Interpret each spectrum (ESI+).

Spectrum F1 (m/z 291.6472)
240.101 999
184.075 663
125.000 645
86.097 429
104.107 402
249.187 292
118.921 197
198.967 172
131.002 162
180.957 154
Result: By mass alone: 86.097 C5H12N+. tR 7.5 min.

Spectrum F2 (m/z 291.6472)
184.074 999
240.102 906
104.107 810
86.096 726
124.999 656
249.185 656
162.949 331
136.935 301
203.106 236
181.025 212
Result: By mass alone: 86.096 C5H12N+. tR 7.6 min.

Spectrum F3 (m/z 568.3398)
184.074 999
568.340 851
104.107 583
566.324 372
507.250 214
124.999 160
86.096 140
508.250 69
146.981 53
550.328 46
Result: Likely the lipid LPC 22:6 (C30H50NO7P, [M+H]+). tR 7.7 min.
Assigned peaks: m/z 86.096 C5H12N+; m/z 104.107 C5H14NO+; m/z 124.999 C2H6O4P+; m/z 184.074 C5H15NO4P+; m/z 568.340 precursor

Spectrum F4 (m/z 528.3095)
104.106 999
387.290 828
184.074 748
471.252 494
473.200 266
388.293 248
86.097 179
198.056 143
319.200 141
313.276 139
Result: Tentative composition C27H47NO7P+. tR 7.7 min.

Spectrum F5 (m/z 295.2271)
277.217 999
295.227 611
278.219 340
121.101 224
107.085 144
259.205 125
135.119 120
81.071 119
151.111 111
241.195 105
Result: Composition C18H31O3+; not identified further. This scan alone may not settle the call. tR 7.8 min.
Assigned peaks: m/z 107.085 C8H11+; m/z 121.101 C9H13+; m/z 241.195 C18H25+; m/z 277.217 C18H29O2+; m/z 295.227 precursor

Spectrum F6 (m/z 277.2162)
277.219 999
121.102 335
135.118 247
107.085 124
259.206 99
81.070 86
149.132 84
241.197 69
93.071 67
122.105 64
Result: Neutral losses: H2O to 259.206. By mass alone: 149.132 C11H17+, 135.118 C10H15+, 107.085 C8H11+, 93.071 C7H9+, 81.070 C6H9+. tR 7.8 min.

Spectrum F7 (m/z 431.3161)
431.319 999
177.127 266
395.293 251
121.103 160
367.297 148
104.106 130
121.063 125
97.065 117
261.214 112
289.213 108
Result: By mass alone: 97.065 C6H9O+. tR 7.9 min.

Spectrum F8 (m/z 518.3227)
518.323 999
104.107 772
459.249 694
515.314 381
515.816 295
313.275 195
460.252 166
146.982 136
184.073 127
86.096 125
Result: A weak lead: LPC 16:0, C24H50NO7P, [M+Na]+. tR 7.9 min.
Assigned peaks: m/z 86.096 C5H12N+; m/z 104.107 C5H14NO+; m/z 146.982 C2H5NaO4P+; m/z 459.249 C21H41NaO7P+; m/z 518.323 precursor

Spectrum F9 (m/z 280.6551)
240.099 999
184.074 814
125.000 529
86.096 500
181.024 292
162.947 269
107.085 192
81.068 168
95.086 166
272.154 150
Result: Reads as inorganic or metal-containing ion. This scan alone may not settle the call. tR 8.0 min.

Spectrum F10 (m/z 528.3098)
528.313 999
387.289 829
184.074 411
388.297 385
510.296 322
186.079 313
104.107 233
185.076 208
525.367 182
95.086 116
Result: By mass alone: 104.107 C5H14NO+, 95.086 C7H11+. Commonly read as 104.107 (choline), though other structures fit. tR 8.0 min.

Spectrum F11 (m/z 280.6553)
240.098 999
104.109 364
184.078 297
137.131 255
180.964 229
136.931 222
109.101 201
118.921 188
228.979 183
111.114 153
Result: Reads as inorganic or metal-containing ion. This scan alone may not settle the call. tR 8.0 min.

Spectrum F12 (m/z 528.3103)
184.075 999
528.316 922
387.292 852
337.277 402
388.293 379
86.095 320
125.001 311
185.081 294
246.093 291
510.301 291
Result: Neutral losses: H2O to 510.301, C2H8NO4P to 387.292. tR 8.0 min.

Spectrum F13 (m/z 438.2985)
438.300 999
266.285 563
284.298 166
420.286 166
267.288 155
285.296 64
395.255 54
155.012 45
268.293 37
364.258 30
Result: A weak lead: LPE O-16:1, C21H44NO6P, [M+H]+. This scan alone may not settle the call. tR 8.1 min.
Assigned peaks: m/z 155.012 C3H8O5P+; m/z 266.285 C18H36N+; m/z 395.255 C19H40O6P+; m/z 420.286 C21H43NO5P+

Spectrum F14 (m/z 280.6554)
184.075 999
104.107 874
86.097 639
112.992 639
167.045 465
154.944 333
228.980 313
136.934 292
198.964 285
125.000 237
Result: Reads as inorganic or metal-containing ion. This scan alone may not settle the call. tR 8.2 min.

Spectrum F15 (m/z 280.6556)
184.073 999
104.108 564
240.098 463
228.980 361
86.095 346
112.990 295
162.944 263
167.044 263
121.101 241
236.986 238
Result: Reads as inorganic or metal-containing ion. This scan alone may not settle the call. tR 8.2 min.

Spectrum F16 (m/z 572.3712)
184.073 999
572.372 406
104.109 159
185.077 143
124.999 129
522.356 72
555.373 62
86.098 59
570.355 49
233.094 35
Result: A weak lead: LPC 22:4, C30H54NO7P, [M+H]+. This scan alone may not settle the call. tR 8.2 min.
Assigned peaks: m/z 124.999 C2H6O4P+; m/z 184.073 C5H15NO4P+; m/z 522.356 C26H53NO7P+; m/z 572.372 precursor

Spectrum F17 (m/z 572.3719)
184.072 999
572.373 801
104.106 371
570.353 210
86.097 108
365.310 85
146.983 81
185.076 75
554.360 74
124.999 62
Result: Likely the lipid LPC 22:4 (C30H54NO7P, [M+H]+). tR 8.2 min.
Assigned peaks: m/z 86.097 C5H12N+; m/z 104.106 C5H14NO+; m/z 184.072 C9H12O4+•; m/z 554.360 C30H53NO6P+; m/z 572.373 precursor

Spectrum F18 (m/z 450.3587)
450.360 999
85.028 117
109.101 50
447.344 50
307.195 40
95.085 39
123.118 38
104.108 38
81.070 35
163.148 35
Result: Tentative composition C27H48NO4+. tR 8.2 min.

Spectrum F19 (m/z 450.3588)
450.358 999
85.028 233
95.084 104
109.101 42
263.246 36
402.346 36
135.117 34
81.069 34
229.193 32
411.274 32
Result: Tentative composition C27H48NO4+. tR 8.3 min.

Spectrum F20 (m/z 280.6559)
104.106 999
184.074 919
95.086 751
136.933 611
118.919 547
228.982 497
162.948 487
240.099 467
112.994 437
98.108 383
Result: Reads as inorganic or metal-containing ion. This scan alone may not settle the call. tR 8.3 min.

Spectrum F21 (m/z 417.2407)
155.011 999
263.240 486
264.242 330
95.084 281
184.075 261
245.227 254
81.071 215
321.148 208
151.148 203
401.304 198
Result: Tentative composition C21H38O6P+. tR 8.3 min.

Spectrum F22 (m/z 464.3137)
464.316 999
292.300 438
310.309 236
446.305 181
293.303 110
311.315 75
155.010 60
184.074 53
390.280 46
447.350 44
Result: A weak lead: LPE O-18:2, C23H46NO6P, [M+H]+. tR 8.3 min.
Assigned peaks: m/z 155.010 C3H8O5P+; m/z 184.074 C5H15NO4P+; m/z 292.300 C20H38N+; m/z 446.305 C23H45NO5P+; m/z 464.316 precursor

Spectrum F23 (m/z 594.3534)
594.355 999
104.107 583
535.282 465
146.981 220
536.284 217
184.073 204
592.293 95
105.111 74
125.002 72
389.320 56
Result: Likely the lipid LPC 22:4 (C30H54NO7P, [M+Na]+). tR 8.3 min.
Assigned peaks: m/z 104.107 C5H14NO+; m/z 535.282 C27H45NaO7P+; m/z 594.355 precursor

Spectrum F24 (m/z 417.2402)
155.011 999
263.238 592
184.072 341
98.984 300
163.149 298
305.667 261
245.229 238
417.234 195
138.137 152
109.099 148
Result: By mass alone: 163.149 C12H19+. tR 8.3 min.

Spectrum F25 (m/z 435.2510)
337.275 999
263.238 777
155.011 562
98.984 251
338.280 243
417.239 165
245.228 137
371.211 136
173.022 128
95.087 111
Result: A weak lead: LPA 18:2, C21H39O7P, [M+H]+. tR 8.3 min.
Assigned peaks: m/z 98.984 H4O4P+; m/z 155.011 C3H8O5P+; m/z 173.022 C3H10O6P+; m/z 263.238 C18H31O+; m/z 337.275 C21H37O3+

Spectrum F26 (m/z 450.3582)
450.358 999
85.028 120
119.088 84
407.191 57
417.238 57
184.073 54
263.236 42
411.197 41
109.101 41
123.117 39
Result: By mass alone: 123.117 C9H15+, 109.101 C8H13+. tR 8.3 min.

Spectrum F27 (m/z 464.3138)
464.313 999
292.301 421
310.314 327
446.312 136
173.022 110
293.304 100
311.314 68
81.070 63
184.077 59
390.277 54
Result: Likely the lipid LPE O-18:2 (C23H46NO6P, [M+H]+). tR 8.3 min.

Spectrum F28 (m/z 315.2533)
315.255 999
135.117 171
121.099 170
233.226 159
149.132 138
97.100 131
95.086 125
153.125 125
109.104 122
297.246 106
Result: Composition C18H35O4+; not identified further. tR 8.3 min.

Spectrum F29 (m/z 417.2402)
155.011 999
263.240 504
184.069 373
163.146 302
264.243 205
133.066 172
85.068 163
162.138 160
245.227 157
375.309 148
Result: Tentative composition C21H38O6P+. tR 8.3 min.

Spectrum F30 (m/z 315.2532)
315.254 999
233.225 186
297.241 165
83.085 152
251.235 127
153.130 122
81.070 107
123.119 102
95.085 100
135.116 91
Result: Composition C18H35O4+; not identified further. tR 8.3 min.

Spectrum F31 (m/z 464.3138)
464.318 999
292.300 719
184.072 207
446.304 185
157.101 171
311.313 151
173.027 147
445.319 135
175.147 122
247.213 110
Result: Neutral losses: H2O to 446.304. By mass alone: 157.101 C12H13+. tR 8.3 min.

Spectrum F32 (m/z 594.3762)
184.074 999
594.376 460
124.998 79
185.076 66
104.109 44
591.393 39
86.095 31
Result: A weak lead: PC 21:1;O, C29H56NO9P, [M+H]+. This scan alone may not settle the call. tR 8.4 min.
Assigned peaks: m/z 184.074 C5H15NO4P+; m/z 594.376 precursor

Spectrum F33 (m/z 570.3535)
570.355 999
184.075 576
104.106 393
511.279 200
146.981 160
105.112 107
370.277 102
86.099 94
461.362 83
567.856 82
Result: Tentative composition C28H54NNaO7P+. Likely class: Glycerophospholipids. This scan alone may not settle the call. tR 8.4 min.
Assigned peaks: m/z 104.106 C5H14NO+; m/z 146.981 C2H5NaO4P+; m/z 184.075 C12H10NO+; m/z 461.362 C27H50NaO4+; m/z 511.279 C25H45NaO7P+; m/z 570.355 precursor

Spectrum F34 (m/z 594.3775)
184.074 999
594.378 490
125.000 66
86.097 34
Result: A weak lead: PC 21:1;O, C29H56NO9P, [M+H]+. tR 8.4 min.
Assigned peaks: m/z 125.000 C2H6O4P+; m/z 184.074 C5H15NO4P+; m/z 594.378 precursor

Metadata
Organism: Homo sapiens
Instrument: maXis 4G
Preparation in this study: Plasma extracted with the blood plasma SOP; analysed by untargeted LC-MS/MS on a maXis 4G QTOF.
Clinical group: healthy
Material: blood plasma
Study: Nobel twin study blood plasma
Accession: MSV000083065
